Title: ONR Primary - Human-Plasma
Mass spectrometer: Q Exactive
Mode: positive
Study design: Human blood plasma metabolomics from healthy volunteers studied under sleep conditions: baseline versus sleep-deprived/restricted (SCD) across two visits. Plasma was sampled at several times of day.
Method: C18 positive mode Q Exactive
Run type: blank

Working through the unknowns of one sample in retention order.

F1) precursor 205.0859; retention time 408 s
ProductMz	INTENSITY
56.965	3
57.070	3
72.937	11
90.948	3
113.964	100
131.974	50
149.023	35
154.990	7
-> Composition C12H13O3+; not identified further. This scan alone may not settle the call. Some main peaks are unassigned, so the spectrum may be mixed.

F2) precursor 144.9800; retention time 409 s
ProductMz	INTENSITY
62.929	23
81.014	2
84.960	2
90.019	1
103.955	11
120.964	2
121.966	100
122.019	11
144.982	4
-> Reads as inorganic or metal-containing ion. Estimated probability 0.80.

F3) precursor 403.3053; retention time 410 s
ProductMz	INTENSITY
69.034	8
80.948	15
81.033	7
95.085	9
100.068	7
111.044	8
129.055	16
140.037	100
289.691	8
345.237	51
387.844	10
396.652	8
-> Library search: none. No confident formula.
